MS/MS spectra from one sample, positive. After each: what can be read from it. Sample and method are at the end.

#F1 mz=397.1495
	74.0970 | 100
	75.1004 | 18
	83.0498 | 13 "C5H7O+"
	95.0496 | 18 "C6H7O+"
	159.0803 | 13 "C11H11O+"
	171.0804 | 12 "C12H11O+"
	173.0962 | 15 "C12H13O+"
	175.0758 | 14 "C11H11O2+"
	185.0965 | 12 "C13H13O+"
	189.0912 | 12 "C12H13O2+"
	201.0911 | 13 "C13H13O2+ loss of C6H12O7"
	203.0694 | 12
	213.0912 | 20 "C14H13O2+ loss of C5H12O7"
	215.0701 | 14 "C13H11O3+ loss of C6H14O6"
	217.0857 | 13 "C13H13O3+ loss of C6H12O6"
	227.1073 | 19 "C15H15O2+ loss of C4H10O7"
	231.1015 | 17 "C14H15O3+ loss of C5H10O6"
	245.1171 | 15 "C15H17O3+ loss of C4H8O6"
	255.1027 | 13 "C16H15O3+ loss of C3H10O6"
	273.0773 | 12
	273.1133 | 19 "C16H17O4+ loss of C3H8O5"
	287.0937 | 13
	319.1244 | 17
	333.1393 | 12
	347.1215 | 15
	365.1314 | 18
	379.1447 | 17
	397.1479 | 35 "C19H25O9+ precursor"
Call: Best ion formula, uncertain: C19H25O9+. (p = 0.84). tR 217 s.
Candidates for C19H24O9 [M+H]+, with the chance of each: CC1=CC2OC3C(OC(=O)CCC(=O)O)CC(C)(C34CO4)C2(CO)C(O)C1=O (0.13); CC(=O)OC1C(=O)C(C)=CC2OC3C(O)C(OC(C)=O)C(C)(C34CO4)C21CO (0.10); not listed (0.77)

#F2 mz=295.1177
	59.0498 | 69 "C3H7O+"
	81.0704 | 18 "C6H9+"
	89.0601 | 23 "C4H9O2+"
	101.0601 | 60 "C5H9O2+ loss of C10H10O4"
	105.0705 | 22 "C8H9+ loss of C7H10O6"
	107.0858 | 20 "C8H11+ loss of C7H8O6"
	117.0549 | 100 "C5H9O3+ loss of C10H10O3"
	119.0858 | 28 "C9H11+ loss of C6H8O6"
	133.0648 | 17 "C9H9O+ loss of C6H10O5"
	133.1016 | 24 "C10H13+ loss of C5H6O6"
	135.0805 | 21 "C9H11O+ loss of C6H8O5"
	145.1010 | 22 "C11H13+ loss of C4H6O6"
	147.0806 | 31 "C10H11O+ loss of C5H8O5"
	161.0594 | 20 "C10H9O2+ loss of C5H10O4"
	161.0961 | 32 "C11H13O+ loss of C4H6O5"
	175.0752 | 40 "C11H11O2+ loss of C4H8O4"
	175.1118 | 18 "C12H15O+ loss of C3H4O5"
	177.0910 | 17 "C11H13O2+ loss of C4H6O4"
	189.0908 | 42 "C12H13O2+ loss of C3H6O4"
	203.0705 | 19 "C12H11O3+ loss of C3H8O3"
	203.1057 | 24
	207.0768 | 20
	207.1016 | 20 "C12H15O3+ loss of C3H4O3"
	217.0851 | 34
	231.1012 | 16 "C14H15O3+ loss of CH2O2 + H2O"
	235.0981 | 23
	249.1595 | 22
	263.1022 | 21
Call: Likely formula C15H18O6 ([M+H]+, ion C15H19O6+). (p = 0.90). tR 218 s.

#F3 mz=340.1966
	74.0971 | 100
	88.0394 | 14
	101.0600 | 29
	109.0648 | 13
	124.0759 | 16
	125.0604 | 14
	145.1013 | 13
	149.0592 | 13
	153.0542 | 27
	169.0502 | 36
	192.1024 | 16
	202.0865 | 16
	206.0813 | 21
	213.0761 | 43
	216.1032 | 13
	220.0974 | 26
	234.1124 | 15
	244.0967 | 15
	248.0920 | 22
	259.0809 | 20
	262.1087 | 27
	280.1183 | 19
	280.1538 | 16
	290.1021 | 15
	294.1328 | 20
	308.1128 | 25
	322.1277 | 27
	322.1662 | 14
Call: Low-mass fragments fit 125.0604 C7H9O2+, 124.0759 C7H10NO+, 109.0648 C7H9O+, 101.0600 C5H9O2+, 88.0394 C3H6NO2+, 74.0971 C4H12N+. tR 218 s.

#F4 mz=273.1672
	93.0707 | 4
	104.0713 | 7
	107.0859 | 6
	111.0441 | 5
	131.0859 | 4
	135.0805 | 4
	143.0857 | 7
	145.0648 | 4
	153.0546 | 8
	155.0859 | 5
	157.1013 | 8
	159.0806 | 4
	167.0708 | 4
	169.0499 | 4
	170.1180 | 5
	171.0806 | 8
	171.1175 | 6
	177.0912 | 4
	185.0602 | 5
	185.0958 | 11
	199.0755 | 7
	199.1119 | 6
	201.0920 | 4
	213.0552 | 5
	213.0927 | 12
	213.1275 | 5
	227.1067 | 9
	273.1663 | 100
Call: Best ion formula, uncertain: C12H26NaO5+. This ion alone may not settle the call. tR 219 s.

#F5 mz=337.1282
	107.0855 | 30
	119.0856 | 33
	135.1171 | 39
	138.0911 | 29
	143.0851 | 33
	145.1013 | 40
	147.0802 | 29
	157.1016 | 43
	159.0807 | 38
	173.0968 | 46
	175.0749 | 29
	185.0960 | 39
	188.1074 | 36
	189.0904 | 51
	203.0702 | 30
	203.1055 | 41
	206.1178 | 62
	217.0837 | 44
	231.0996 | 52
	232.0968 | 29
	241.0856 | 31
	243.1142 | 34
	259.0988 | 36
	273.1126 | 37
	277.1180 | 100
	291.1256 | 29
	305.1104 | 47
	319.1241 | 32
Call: Mass differences fit CH2O2 + H2O to 273.1126, C6H10O5 to 175.0749. Low-mass fragments fit 157.1016 C12H13+, 145.1013 C11H13+, 135.1171 C10H15+, 119.0856 C9H11+, 107.0855 C8H11+. tR 219 s.

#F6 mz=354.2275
	59.0498 | 3 "C3H7O+"
	70.0656 | 2 "C4H8N+"
	74.0970 | 11 "C4H12N+"
	75.0444 | 2 "C3H7O2+"
	82.0655 | 2 "C5H8N+"
	84.0814 | 2 "C5H10N+"
	87.0444 | 2 "C4H7O2+"
	96.0809 | 3 "C6H10N+"
	103.0390 | 2 "C4H7O3+"
	105.0701 | 2 "C8H9+"
	107.0859 | 2 "C8H11+"
	119.0859 | 3 "C9H11+"
	133.1016 | 2 "C10H13+"
	147.0657 | 6 "C6H11O4+"
	159.1168 | 2 "C12H15+ loss of C7H17NO5"
	164.1070 | 2 "C10H14NO+ loss of C9H18O4"
	208.1194 | 3
	248.0936 | 2
	250.1299 | 3
	264.1592 | 3 "C15H22NO3+ loss of C4H10O2"
	276.1233 | 2
	278.1743 | 8
	294.1360 | 2
	296.1854 | 10 "C16H26NO4+ loss of C3H6O"
	304.1193 | 2
	322.1292 | 3
	336.1452 | 2
	354.2275 | 100 "C19H32NO5+ precursor"
Call: Best ion formula, uncertain: C19H32NO5+. (p = 0.89). tR 219 s.

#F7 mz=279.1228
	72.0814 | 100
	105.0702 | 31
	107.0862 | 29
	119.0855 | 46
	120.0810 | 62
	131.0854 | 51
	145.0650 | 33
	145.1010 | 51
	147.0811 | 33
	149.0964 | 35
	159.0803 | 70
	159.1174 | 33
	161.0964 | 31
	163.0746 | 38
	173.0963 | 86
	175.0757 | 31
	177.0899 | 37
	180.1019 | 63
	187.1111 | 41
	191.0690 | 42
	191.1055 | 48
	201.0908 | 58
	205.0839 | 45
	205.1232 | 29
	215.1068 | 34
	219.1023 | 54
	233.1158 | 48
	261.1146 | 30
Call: Mass differences fit C2H4O2 to 219.1023, CH2O2 + H2O to 215.1068, C2H2O3 to 205.1232, C5H8O4 to 147.0811. Low-mass fragments fit 159.1174 C12H15+, 159.0803 C11H11O+, 149.0964 C10H13O+, 145.1010 C11H13+, 131.0854 C10H11+, 120.0810 C8H10N+, 119.0855 C9H11+, 107.0862 C8H11+, 105.0702 C8H9+, 72.0814 C4H10N+. tR 220 s.

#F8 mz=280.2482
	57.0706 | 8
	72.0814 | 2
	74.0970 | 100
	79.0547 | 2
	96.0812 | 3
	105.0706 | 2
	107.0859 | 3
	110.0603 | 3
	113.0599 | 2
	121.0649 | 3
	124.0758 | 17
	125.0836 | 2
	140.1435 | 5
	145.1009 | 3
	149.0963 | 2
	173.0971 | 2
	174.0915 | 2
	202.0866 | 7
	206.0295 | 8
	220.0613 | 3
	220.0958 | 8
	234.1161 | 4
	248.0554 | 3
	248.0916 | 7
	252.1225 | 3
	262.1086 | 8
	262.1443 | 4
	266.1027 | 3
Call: Low-mass fragments fit 74.0970 C4H12N+. tR 221 s.

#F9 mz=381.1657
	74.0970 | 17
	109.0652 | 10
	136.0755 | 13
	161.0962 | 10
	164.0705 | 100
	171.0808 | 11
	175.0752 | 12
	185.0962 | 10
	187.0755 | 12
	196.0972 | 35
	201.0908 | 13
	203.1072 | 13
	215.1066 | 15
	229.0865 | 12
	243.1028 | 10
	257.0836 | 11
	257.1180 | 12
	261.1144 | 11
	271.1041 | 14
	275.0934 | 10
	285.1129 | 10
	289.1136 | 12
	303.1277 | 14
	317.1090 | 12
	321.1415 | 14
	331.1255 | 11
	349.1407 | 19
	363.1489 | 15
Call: Probably not a sample metabolite as such: calcium adduct ion, CaC12H29N4O7+. (p = 0.51). tR 221 s.

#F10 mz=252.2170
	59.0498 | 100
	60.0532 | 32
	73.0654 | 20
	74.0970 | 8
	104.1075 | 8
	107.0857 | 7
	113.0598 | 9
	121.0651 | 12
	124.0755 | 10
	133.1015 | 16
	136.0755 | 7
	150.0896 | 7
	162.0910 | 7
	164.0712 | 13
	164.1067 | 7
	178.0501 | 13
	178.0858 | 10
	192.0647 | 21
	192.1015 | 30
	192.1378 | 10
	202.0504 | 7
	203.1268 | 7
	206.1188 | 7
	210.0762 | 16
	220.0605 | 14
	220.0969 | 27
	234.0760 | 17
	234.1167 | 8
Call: Low-mass fragments fit 104.1075 C5H14NO+, 74.0970 C4H12N+. tR 221 s.

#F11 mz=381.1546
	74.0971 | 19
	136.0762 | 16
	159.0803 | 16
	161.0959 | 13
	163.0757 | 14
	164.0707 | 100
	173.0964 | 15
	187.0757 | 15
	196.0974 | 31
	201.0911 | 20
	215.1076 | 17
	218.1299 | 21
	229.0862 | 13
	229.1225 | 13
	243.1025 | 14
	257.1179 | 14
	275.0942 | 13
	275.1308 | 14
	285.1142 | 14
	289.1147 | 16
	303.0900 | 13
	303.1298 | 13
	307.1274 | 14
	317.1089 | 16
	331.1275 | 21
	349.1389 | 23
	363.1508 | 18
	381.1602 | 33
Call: Ion formula C19H25O8+; adduct and structure open. This ion alone may not settle the call. tR 221 s.

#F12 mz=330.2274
	57.0707 | 7 "C4H9+"
	70.0659 | 2
	74.0970 | 100 "C4H12N+"
	86.0971 | 18 "C5H12N+"
	95.0497 | 3
	97.0287 | 2
	97.0653 | 3
	99.0447 | 3
	102.0550 | 3
	109.0656 | 3
	119.0860 | 3
	123.0804 | 3
	141.0556 | 2
	146.1176 | 6 "C7H16NO2+ loss of C10H16O3"
	157.1023 | 2
	157.1339 | 5
	159.0802 | 2
	161.0606 | 3
	175.0762 | 2
	187.0762 | 2
	217.0855 | 2
	221.0820 | 2
	235.0952 | 3
	249.1135 | 2
	267.1223 | 2
	295.1178 | 3
Call: Best ion formula, uncertain: C17H32NO5+. (p = 0.53). tR 224 s.

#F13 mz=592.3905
	70.0657 | 4
	74.0969 | 12
	76.0738 | 2
	79.0550 | 3
	81.0705 | 3
	84.0450 | 3
	87.0444 | 12 "C4H7O2+"
	89.0602 | 100 "C4H9O2+"
	131.0699 | 3
	133.0861 | 50 "C6H13O3+"
	177.1120 | 12 "C8H17O4+"
	303.3314 | 3
Call: Likely formula C26H54O13 ([M+NH4]+, ion C26H58NO13+). (p = 0.75). tR 224 s.
Candidates for C26H54O13 [M+NH4]+, with the chance of each: CCOCCOCCOCCOCCOCCOCCOCCOCCOCCOCCOCCOCCO (0.43); OCCOCCOCCOCCOCCOCCCCOCCOCCOCCOCCOCCOCCO (0.05); not listed (0.52)

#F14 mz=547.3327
	61.9046 | 5
	70.0659 | 6
	74.0969 | 22
	87.0443 | 11 "C4H7O2+"
	89.0603 | 100 "C4H9O2+"
	93.0708 | 5 "C7H9+"
	101.9156 | 4
	111.0453 | 5
	133.0863 | 33 "C6H13O3+"
	216.8232 | 23
	216.8486 | 9
	303.3065 | 7
	303.3421 | 7
	318.0252 | 5
	529.1905 | 4
Call: Tentatively dodecaethylene glycol, OCCOCCOCCOCCOCCOCCOCCOCCOCCOCCOCCOCCO (C24H50O13, [M+H]+). This ion alone may not settle the call. (p = 0.56). tR 225 s.

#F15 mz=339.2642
	67.0549 | 4 "C5H7+"
	69.0705 | 9 "C5H9+"
	70.0658 | 2
	72.0814 | 5 "C4H10N+"
	79.0547 | 3
	81.0704 | 64 "C6H9+"
	84.0814 | 2
	99.0809 | 33 "C6H11O+"
	109.0651 | 51 "C7H9O+"
	114.0916 | 34 "C6H12NO+"
	131.1180 | 31 "C6H15N2O+"
	141.0910 | 100 "C8H13O2+ loss of C11H22N2O"
	143.1180 | 3
	173.0960 | 2
	187.0755 | 2
	199.1807 | 5 "C11H23N2O+ loss of C8H12O2"
	215.1059 | 2
	271.2017 | 10 "C14H27N2O3+ loss of C5H8"
	339.2656 | 20 "C19H35N2O3+ precursor"
Call: Likely formula C19H34N2O3 ([M+H]+, ion C19H35N2O3+). (p = 0.84). tR 225 s.

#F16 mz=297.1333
	81.0341 | 18 "C5H5O+"
	83.0495 | 14 "C5H7O+"
	99.0443 | 17 "C5H7O2+ loss of C10H14O4"
	107.0857 | 17 "C8H11+ loss of C7H10O6"
	119.0858 | 20 "C9H11+ loss of C6H10O6"
	131.0855 | 16 "C10H11+ loss of C5H10O6"
	135.0803 | 14 "C9H11O+ loss of C6H10O5"
	145.1009 | 21 "C11H13+ loss of C4H8O6"
	147.0800 | 15 "C10H11O+ loss of C5H10O5"
	147.0915 | 14
	149.0595 | 15 "C9H9O2+ loss of C6H12O4"
	149.0961 | 17 "C10H13O+ loss of C5H8O5"
	159.0803 | 19 "C11H11O+ loss of C4H10O5"
	163.0746 | 20
	163.0882 | 33
	173.0966 | 24 "C12H13O+ loss of C3H8O5"
	175.0874 | 100
	177.0544 | 20 "C10H9O3+ loss of C5H12O3"
	177.0908 | 26
	191.0701 | 23 "C11H11O3+ loss of C4H10O3"
	191.1059 | 26
	201.0902 | 22
	219.0618 | 18
	219.0988 | 24
	233.0897 | 16
	233.1165 | 16
	265.1172 | 15
	279.1354 | 24
Call: Likely formula C15H20O6 ([M+H]+, ion C15H21O6+). (p = 0.76). tR 225 s.

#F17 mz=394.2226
	57.0704 | 4 "C4H9+"
	69.0340 | 4 "C4H5O+"
	74.0970 | 33 "C4H12N+"
	85.0289 | 3 "C4H5O2+"
	86.0969 | 4 "C5H12N+"
	105.0704 | 3 "C8H9+"
	143.0850 | 4 "C11H11+"
	145.1014 | 4 "C11H13+"
	182.1179 | 13 "C10H16NO2+"
	185.0964 | 5 "C13H13O+"
	187.0754 | 3 "C12H11O2+"
	213.0909 | 3 "C14H13O2+ loss of C7H19NO4"
	216.1013 | 4
	220.1346 | 3 "C13H18NO2+ loss of C8H14O4"
	220.7902 | 7
	230.0796 | 3
	242.0805 | 4
	246.1487 | 4 "C15H20NO2+ loss of C6H12O4"
	272.0945 | 3
	274.1101 | 3
	288.1264 | 5
	316.1202 | 7
	330.0992 | 4
	334.1299 | 4
	344.1149 | 4
	362.1678 | 3
	376.1411 | 7
	394.2214 | 100 "C21H32NO6+ precursor"
Call: Best ion formula, uncertain: C21H32NO6+. (p = 0.81). tR 226 s.

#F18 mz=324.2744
	57.0705 | 6 "C4H9+"
	59.0499 | 21 "C3H7O+"
	74.0970 | 100
	81.0704 | 3
	117.0909 | 5 "C6H13O2+"
	119.0852 | 4
	161.0595 | 3
	175.0752 | 4
	201.0918 | 4
	202.0865 | 4
	204.1025 | 4
	218.0823 | 6
	218.1171 | 4
	232.0978 | 5
	232.1336 | 4
	246.1136 | 8
	250.1071 | 4
	260.0926 | 4
	260.1302 | 4
	264.0922 | 4
	264.1232 | 10
	274.0703 | 4
	274.1069 | 3
	292.0829 | 4
	292.1183 | 8
	292.1544 | 4
	306.0967 | 5
	306.1346 | 6
Call: Best ion formula, uncertain: C16H38NO5+. (p = 0.57). tR 226 s.

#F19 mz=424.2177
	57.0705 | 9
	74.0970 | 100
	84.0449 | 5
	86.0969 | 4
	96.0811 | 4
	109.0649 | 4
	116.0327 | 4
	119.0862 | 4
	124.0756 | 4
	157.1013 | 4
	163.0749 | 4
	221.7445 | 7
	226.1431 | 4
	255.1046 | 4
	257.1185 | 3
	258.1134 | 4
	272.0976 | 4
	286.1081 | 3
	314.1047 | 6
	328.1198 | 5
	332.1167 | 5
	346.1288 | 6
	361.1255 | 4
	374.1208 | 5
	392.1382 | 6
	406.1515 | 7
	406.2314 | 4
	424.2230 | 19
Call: Low-mass fragments fit 84.0449 C4H6NO+, 74.0970 C4H12N+. Candidate ion formulas, none certain: C18H34NO10+ 0.37. tR 227 s.

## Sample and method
Source given for the study: environmental samples
Instrument: Q Exactive HF
Preparation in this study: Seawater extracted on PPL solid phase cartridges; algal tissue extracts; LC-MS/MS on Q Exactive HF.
Extract: PPL solid phase extraction
Setting: kelp forest site 1
Water position: Benthos
Material: seawater dissolved organic matter
Project: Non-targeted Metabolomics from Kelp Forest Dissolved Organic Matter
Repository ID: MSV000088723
